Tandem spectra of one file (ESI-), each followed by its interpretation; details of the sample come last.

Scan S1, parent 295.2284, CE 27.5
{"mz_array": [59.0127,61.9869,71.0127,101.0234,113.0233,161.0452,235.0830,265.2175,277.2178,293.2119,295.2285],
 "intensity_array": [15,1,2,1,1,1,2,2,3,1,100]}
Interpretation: Losses from the precursor: H2O to 277.2178, CH2O to 265.2175.

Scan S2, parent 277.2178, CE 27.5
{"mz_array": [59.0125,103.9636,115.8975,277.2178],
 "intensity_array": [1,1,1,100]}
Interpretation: Ion formula C18H29O2-; adduct and structure open.

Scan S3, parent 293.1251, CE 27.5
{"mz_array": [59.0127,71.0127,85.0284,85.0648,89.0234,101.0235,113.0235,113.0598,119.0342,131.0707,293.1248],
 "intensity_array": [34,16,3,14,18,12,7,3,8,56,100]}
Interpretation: Candidate ion formulas, none certain: C13H17N4O4- (93% of fragment height). If right, neutral C13H18N4O4, [M-H]-.

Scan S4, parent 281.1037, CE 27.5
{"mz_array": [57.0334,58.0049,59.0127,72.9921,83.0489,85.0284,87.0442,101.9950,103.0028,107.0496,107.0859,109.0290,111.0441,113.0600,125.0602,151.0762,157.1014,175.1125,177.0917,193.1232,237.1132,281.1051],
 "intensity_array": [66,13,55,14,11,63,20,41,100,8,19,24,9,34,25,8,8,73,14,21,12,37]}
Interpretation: C14H17O6-; most likely C14H18O6 as [M-H]-. No structure assigned.

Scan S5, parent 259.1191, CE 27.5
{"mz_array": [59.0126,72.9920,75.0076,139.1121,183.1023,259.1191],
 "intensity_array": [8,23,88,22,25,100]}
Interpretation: Ion formula probably C12H19O6-. This spectrum alone may not be enough to confirm it.

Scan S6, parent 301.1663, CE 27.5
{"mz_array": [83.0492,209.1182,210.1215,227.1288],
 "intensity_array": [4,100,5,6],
 "ion": ["","C12H17O3- loss of C3H8O3","","C12H19O4- loss of C3H6O2"]}
Interpretation: C15H25O6-; most likely C15H26O6 as [M-H]-. No structure assigned. (p = 0.88).

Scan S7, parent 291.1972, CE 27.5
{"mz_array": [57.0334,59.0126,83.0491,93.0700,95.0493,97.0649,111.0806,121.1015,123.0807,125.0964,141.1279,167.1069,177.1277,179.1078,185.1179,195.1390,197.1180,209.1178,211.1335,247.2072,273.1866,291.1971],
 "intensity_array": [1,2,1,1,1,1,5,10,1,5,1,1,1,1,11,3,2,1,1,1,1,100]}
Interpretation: Losses from the precursor: H2O to 273.1866, CO2 to 247.2072.

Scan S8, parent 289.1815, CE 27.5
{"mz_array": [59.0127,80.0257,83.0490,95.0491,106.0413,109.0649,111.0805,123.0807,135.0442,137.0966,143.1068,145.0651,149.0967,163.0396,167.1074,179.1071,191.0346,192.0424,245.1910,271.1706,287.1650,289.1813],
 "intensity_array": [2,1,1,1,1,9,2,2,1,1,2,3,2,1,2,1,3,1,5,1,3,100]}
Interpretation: Losses from the precursor: H2O to 271.1706. By mass alone: 80.0257 C3H2N3-.

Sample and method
Organism listed for the study: Causonis japonica
Instrument: Q Exactive
Study: Reference metabolome of Causonis japonica, several tissues, redundant spectra removed
